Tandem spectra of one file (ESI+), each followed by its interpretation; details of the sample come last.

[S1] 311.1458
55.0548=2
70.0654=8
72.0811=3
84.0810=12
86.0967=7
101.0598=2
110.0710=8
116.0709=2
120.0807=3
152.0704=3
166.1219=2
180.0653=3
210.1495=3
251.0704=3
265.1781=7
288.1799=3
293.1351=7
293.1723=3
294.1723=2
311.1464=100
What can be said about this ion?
[2M+H]+ of C6H9N3O2, probably histidine, NC(Cc1c[nH]cn1)C(=O)O. This ion alone may not settle the call. Estimated probability 0.72. Retention 152 s.
Assigned peaks: 55.0548 C4H7+; 70.0654 C4H8N+; 72.0811 C4H10N+; 84.0810 C5H10N+; 86.0967 C5H12N+; 101.0598 C5H9O2+; 110.0710 C5H8N3+ histidine immonium; 116.0709 C5H10NO2+; 120.0807 C8H10N+; 152.0704 C8H10NO2+; 180.0653 C9H10NO3+; 293.1351 C12H17N6O3+ (loss of H2O); 311.1464 C12H19N6O4+ (precursor)

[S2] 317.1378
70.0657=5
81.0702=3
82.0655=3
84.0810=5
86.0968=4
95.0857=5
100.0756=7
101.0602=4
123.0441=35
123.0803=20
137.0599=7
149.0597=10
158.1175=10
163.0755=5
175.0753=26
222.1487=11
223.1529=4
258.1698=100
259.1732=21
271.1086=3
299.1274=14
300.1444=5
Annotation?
Tentative composition C18H21O5+. Much of the strong signal is not assigned to this ion. Retention 152 s.

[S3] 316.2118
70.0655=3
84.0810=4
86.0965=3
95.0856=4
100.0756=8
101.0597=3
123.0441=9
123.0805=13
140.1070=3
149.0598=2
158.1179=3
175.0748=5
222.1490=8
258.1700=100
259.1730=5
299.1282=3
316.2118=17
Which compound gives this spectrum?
Tentative composition C16H30NO5+. Estimated probability 0.66. Retention 152 s.
Assigned peaks: 100.0756 C5H10NO+; 123.0441 C7H7O2+; 123.0805 C8H11O+; 222.1490 C13H20NO2+ (loss of C3H10O3); 258.1700 C13H24NO4+ (loss of C3H6O); 316.2118 C16H30NO5+ (precursor)

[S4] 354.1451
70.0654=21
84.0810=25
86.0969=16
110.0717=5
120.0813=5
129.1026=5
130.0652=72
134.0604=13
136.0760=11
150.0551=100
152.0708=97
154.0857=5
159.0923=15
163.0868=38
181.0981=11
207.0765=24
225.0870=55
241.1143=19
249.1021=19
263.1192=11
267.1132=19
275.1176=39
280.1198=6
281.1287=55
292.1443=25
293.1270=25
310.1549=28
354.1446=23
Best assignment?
Ion C19H20N3O4+, likely [M+H]+ of C19H19N3O4; structure open. Estimated probability 0.87. Retention 153 s.
Candidates for C19H19N3O4 [M+H]+, with the chance of each: Cc1ncc(CO)c(C2NC(C(=O)O)Cc3c2[nH]c2ccccc32)c1O (0.46); Cc1ncc(CO)c(C=NC(Cc2c[nH]c3ccccc23)C(=O)O)c1O (0.09); O=C(O)C1=CC(=CC=NC(Cc2c[nH]c3ccccc23)C(=O)O)CCN1 (0.03); none of these (0.42)
Assigned peaks: 70.0654 C4H8N+; 84.0810 C5H10N+; 86.0969 C5H12N+; 110.0717 C5H8N3+; 120.0813 C8H10N+; 129.1026 C6H13N2O+; 130.0652 C9H8N+; 134.0604 C8H8NO+; 136.0760 C8H10NO+; 150.0551 C8H8NO2+; 152.0708 C8H10NO2+; 154.0857 C8H12NO2+; 159.0923 C10H11N2+; 163.0868 C9H11N2O+; 181.0981 C9H13N2O2+; 207.0765 C10H11N2O3+; 225.0870 C10H13N2O4+; 249.1021 C16H13N2O+; 267.1132 C16H15N2O2+ (loss of C3H5NO2); 275.1176 C18H15N2O+ (loss of CH5NO3); 281.1287 C17H17N2O2+ (loss of C2H3NO2); 292.1443 C18H18N3O+ (loss of CH2O3); 310.1549 C18H20N3O2+ (loss of CO2); 354.1446 C19H20N3O4+ (precursor)

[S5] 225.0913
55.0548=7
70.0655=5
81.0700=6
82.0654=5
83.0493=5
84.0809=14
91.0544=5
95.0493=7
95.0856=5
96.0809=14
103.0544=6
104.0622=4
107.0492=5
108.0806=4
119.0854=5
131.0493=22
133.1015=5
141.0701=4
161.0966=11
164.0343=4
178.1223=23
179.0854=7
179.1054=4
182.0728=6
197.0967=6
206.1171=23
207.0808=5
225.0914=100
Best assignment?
Neutral losses: H2O to 207.0808, CO to 197.0967, CH2O2 to 179.0854. Fragments with one fitting formula: 141.0701 C11H9+, 119.0854 C9H11+, 108.0806 C7H10N+, 107.0492 C7H7O+, 103.0544 C8H7+, 96.0809 C6H10N+, 91.0544 C7H7+, 84.0809 C5H10N+, 82.0654 C5H8N+, 70.0655 C4H8N+, 55.0548 C4H7+. No formula scored well. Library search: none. Retention 153 s.

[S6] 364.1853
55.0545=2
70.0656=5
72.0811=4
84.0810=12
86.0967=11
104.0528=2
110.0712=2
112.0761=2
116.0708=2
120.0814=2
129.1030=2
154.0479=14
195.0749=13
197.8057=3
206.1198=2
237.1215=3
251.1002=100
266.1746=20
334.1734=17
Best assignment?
Fragments with one fitting formula: 86.0967 C5H12N+, 84.0810 C5H10N+. No formula scored well. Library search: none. Retention 153 s.

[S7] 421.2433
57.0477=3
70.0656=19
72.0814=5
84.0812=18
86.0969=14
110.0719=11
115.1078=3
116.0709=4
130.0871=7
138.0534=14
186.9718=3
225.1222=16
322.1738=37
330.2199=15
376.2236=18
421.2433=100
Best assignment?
Ion C19H34N4NaO5+, likely [M+Na]+ of C19H34N4O5; structure open. A better scan would help confirm this. Estimated probability 0.80. Retention 154 s.
Assigned peaks: 70.0656 C4H8N+; 72.0814 C4H10N+; 84.0812 C5H10N+; 86.0969 C5H12N+; 110.0719 C5H8N3+; 116.0709 C5H10NO2+; 130.0871 C6H12NO2+; 322.1738 C14H25N3NaO4+ (loss of C5H9NO); 421.2433 C19H34N4NaO5+ (precursor)

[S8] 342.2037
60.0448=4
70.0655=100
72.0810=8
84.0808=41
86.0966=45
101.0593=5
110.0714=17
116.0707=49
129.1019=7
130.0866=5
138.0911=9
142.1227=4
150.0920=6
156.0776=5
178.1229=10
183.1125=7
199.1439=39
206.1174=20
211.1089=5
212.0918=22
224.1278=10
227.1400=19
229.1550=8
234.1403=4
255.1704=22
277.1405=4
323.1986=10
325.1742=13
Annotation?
Ion C16H28N3O5+, likely [M+H]+ of C16H27N3O5; structure open. A better scan would help confirm this. Estimated probability 0.84. Retention 154 s.
Assigned peaks: 60.0448 C2H6NO+; 70.0655 C4H8N+; 72.0810 C4H10N+; 84.0808 C5H10N+; 86.0966 C5H12N+; 101.0593 C5H9O2+; 110.0714 C5H8N3+; 116.0707 C5H10NO2+; 129.1019 C6H13N2O+; 130.0866 C6H12NO2+; 138.0911 C8H12NO+; 142.1227 C8H16NO+; 150.0920 C9H12NO+; 156.0776 C6H10N3O2+; 178.1229 C11H16NO+; 183.1125 C9H15N2O2+; 199.1439 C10H19N2O2+; 206.1174 C12H16NO2+; 212.0918 C10H14NO4+; 224.1278 C12H18NO3+; 227.1400 C11H19N2O3+; 229.1550 C11H21N2O3+; 255.1704 C13H23N2O3+ (loss of C3H5NO2)

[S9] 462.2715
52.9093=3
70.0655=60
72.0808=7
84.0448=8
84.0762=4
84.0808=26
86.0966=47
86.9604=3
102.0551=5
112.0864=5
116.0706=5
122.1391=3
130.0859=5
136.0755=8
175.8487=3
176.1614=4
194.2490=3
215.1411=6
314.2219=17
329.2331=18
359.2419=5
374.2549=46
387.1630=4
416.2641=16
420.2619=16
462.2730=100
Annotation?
Tentative composition C23H36N5O5+. A better scan would help confirm this. Estimated probability 0.78. Retention 154 s.
Assigned peaks: 70.0655 C4H8N+; 72.0808 C4H10N+; 84.0448 C4H6NO+; 84.0808 C5H10N+; 86.0966 C5H12N+; 102.0551 C4H8NO2+; 112.0864 C5H10N3+; 116.0706 C5H10NO2+; 130.0859 C6H12NO2+; 136.0755 C8H10NO+; 314.2219 C19H28N3O+; 374.2549 C20H32N5O2+ (loss of C3H4O3); 416.2641 C22H34N5O3+ (loss of CH2O2); 462.2730 C23H36N5O5+ (precursor)

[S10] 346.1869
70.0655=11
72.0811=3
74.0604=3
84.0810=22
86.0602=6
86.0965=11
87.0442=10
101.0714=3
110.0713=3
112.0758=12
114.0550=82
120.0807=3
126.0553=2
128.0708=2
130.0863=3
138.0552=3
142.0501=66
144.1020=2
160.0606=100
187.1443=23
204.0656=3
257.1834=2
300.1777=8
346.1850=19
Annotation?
Fragments with one fitting formula: 160.0606 C6H10NO4+, 142.0501 C6H8NO3+, 114.0550 C5H8NO2+, 112.0758 C6H10NO+, 87.0442 C4H7O2+, 86.0965 C5H12N+, 86.0602 C4H8NO+, 84.0810 C5H10N+, 70.0655 C4H8N+. No formula scored well. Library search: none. Retention 154 s.

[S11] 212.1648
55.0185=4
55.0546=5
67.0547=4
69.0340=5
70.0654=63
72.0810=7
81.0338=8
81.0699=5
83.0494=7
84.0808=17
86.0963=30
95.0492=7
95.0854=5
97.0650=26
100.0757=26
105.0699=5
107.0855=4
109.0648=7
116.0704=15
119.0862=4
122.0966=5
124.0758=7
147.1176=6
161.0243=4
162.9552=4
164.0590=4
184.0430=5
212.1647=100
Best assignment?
Composition C12H22NO2+; not identified further. A better scan would help confirm this. Estimated probability 0.92. Retention 155 s.
Candidates for C12H18O2 [M+NH4]+, with the chance of each: 2-Octanoylfuran, CCCCCCCC(=O)c1ccco1 (0.10); none of these (0.90)
Assigned peaks: 55.0185 C3H3O+; 55.0546 C4H7+; 67.0547 C5H7+; 69.0340 C4H5O+; 70.0654 C4H8N+; 72.0810 C4H10N+; 81.0338 C5H5O+; 81.0699 C6H9+; 83.0494 C5H7O+; 84.0808 C5H10N+; 86.0963 C5H12N+; 95.0492 C6H7O+; 95.0854 C7H11+; 97.0650 C6H9O+; 100.0757 C5H10NO+; 105.0699 C8H9+; 107.0855 C8H11+; 109.0648 C7H9O+; 116.0704 C5H10NO2+ (loss of C7H12); 119.0862 C9H11+ (loss of C3H11NO2); 122.0966 C8H12N+ (loss of C4H10O2); 124.0758 C7H10NO+ (loss of C5H12O); 147.1176 C11H15+ (loss of CH7NO2); 212.1647 C12H22NO2+ (precursor)

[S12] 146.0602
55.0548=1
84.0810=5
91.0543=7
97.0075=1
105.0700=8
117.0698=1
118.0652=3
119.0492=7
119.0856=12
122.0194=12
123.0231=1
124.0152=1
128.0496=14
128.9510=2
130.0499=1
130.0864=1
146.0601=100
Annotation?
Composition C9H8NO+; not identified further. Retention 156 s.

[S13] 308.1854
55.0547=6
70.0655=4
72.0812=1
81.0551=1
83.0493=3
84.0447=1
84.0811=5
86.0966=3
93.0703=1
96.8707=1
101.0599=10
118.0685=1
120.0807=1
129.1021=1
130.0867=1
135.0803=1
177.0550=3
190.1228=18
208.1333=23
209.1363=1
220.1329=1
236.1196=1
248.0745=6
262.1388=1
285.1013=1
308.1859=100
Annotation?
Tentative composition C17H26NO4+. A better scan would help confirm this. Estimated probability 0.75. Retention 157 s.
Assigned peaks: 55.0547 C4H7+; 70.0655 C4H8N+; 72.0812 C4H10N+; 83.0493 C5H7O+; 84.0811 C5H10N+; 86.0966 C5H12N+; 101.0599 C5H9O2+; 120.0807 C8H10N+; 135.0803 C9H11O+; 177.0550 C10H9O3+; 190.1228 C12H16NO+; 208.1333 C12H18NO2+; 308.1859 C17H26NO4+ (precursor)

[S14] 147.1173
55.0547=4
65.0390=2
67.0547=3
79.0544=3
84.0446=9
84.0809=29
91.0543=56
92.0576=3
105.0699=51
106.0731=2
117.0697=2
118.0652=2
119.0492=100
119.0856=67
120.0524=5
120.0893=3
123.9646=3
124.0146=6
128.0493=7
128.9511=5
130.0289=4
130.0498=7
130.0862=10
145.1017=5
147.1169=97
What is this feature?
Neutral losses: C2H4 to 119.0856, C3H6 to 105.0699, C4H8 to 91.0543. Fragments with one fitting formula: 119.0856 C9H11+, 105.0699 C8H9+, 91.0543 C7H7+. No formula scored well. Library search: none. Retention 157 s.

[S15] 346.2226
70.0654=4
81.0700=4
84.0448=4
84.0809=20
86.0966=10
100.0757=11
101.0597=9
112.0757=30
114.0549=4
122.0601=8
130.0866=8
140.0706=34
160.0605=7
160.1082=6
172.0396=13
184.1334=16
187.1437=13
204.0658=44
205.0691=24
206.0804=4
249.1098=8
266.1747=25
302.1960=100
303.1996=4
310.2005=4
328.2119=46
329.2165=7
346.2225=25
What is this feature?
Tentative composition C17H32NO6+. A better scan would help confirm this. Estimated probability 0.72. Retention 157 s.
Assigned peaks: 70.0654 C4H8N+; 84.0448 C4H6NO+; 84.0809 C5H10N+; 86.0966 C5H12N+; 100.0757 C5H10NO+; 101.0597 C5H9O2+; 112.0757 C6H10NO+; 114.0549 C5H8NO2+; 122.0601 C7H8NO+; 130.0866 C6H12NO2+; 140.0706 C7H10NO2+; 160.0605 C6H10NO4+; 184.1334 C10H18NO2+; 266.1747 C15H24NO3+ (loss of C2H8O3); 302.1960 C15H28NO5+ (loss of C2H4O); 328.2119 C17H30NO5+ (loss of H2O); 346.2225 C17H32NO6+ (precursor)

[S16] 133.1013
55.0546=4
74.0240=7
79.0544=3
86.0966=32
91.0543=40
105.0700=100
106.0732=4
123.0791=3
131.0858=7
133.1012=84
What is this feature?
Neutral losses: C2H4 to 105.0700, C3H6 to 91.0543. Fragments with one fitting formula: 131.0858 C10H11+, 105.0700 C8H9+, 91.0543 C7H7+. No formula scored well. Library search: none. Retention 158 s.

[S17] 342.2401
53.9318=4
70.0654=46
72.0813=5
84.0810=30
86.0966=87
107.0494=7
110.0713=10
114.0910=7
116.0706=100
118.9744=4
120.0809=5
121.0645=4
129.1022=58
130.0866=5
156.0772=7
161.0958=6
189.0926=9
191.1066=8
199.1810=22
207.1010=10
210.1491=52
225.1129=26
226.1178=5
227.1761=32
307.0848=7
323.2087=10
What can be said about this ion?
Ion C17H32N3O4+, likely [M+H]+ of C17H31N3O4; structure open. Estimated probability 0.70. Retention 159 s.
Assigned peaks: 70.0654 C4H8N+; 72.0813 C4H10N+; 84.0810 C5H10N+; 86.0966 C5H12N+; 107.0494 C7H7O+; 110.0713 C5H8N3+; 114.0910 C6H12NO+; 116.0706 C5H10NO2+; 120.0809 C8H10N+; 121.0645 C8H9O+; 129.1022 C6H13N2O+; 130.0866 C6H12NO2+; 156.0772 C6H10N3O2+; 161.0958 C11H13O+; 199.1810 C11H23N2O+; 210.1491 C12H20NO2+; 225.1129 C12H17O4+; 227.1761 C12H23N2O2+

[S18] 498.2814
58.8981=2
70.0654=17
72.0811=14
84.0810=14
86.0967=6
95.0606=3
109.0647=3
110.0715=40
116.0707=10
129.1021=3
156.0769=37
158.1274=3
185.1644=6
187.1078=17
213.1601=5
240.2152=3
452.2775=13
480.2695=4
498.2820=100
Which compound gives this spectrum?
Tentative composition C24H40N3O8+. A better scan would help confirm this. Estimated probability 0.68. Retention 160 s.
Assigned peaks: 70.0654 C4H8N+; 72.0811 C4H10N+; 84.0810 C5H10N+; 86.0967 C5H12N+; 95.0606 C5H7N2+; 109.0647 C7H9O+; 110.0715 C5H8N3+; 116.0707 C5H10NO2+; 129.1021 C6H13N2O+; 156.0769 C6H10N3O2+; 185.1644 C10H21N2O+; 187.1078 C8H15N2O3+; 213.1601 C11H21N2O2+; 452.2775 C23H38N3O6+ (loss of CH2O2); 480.2695 C24H38N3O7+ (loss of H2O); 498.2820 C24H40N3O8+ (precursor)

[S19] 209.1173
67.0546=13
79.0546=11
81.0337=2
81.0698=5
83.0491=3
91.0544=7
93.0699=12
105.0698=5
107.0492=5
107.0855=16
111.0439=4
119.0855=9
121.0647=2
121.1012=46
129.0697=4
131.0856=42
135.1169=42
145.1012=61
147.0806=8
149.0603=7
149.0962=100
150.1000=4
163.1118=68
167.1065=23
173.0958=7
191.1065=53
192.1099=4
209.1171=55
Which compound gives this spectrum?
Tentatively 12-hydroxyjasmonic acid, O=C(O)CC1CCC(=O)C1CC=CCCO or a related isomer (C12H18O4, [M+H-H2O]+). Estimated probability 0.63. Retention 161 s.
Candidates for C12H18O4 [M+H-H2O]+, with the chance of each: 12-hydroxyjasmonic acid, O=C(O)CC1CCC(=O)C1CC=CCCO (0.22); 4'-hydroxyjasmonic acid, CC(O)C=CCC1C(=O)CCC1CC(=O)O (0.06); none of these (0.72)
Assigned peaks: 67.0546 C5H7+; 79.0546 C6H7+; 81.0698 C6H9+; 91.0544 C7H7+; 93.0699 C7H9+; 105.0698 C8H9+; 107.0492 C7H7O+; 107.0855 C8H11+; 119.0855 C9H11+ (loss of C3H6O3); 121.1012 C9H13+ (loss of C3H4O3); 131.0856 C10H11+ (loss of C2H6O3); 135.1169 C10H15+ (loss of C2H2O3); 145.1012 C11H13+ (loss of CH2O2 + H2O); 147.0806 C10H11O+ (loss of C2H6O2); 149.0603 C9H9O2+ (loss of C3H8O); 149.0962 C10H13O+ (loss of C2H4O2); 163.1118 C11H15O+ (loss of CH2O2); 167.1065 C10H15O2+ (loss of C2H2O); 173.0958 C12H13O+ (loss of 2 H2O); 191.1065 C12H15O2+ (loss of H2O); 209.1171 C12H17O3+ (precursor)

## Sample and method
Sample origin: Mus musculus
Instrument: Q Exactive
Preparation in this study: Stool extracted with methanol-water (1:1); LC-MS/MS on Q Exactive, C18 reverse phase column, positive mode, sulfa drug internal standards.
Sample: sleep: ad libitum; strain: C57BL/6N; material: stool; time: necropsy; latitude and longitude as deposited: 42.06 N, 87.67 W; extract: methanol-water (1:1); method: C18 reverse phase, positive mode, Q Exactive; treatment: BBS (control)
Data set: ONR Primary - Stool
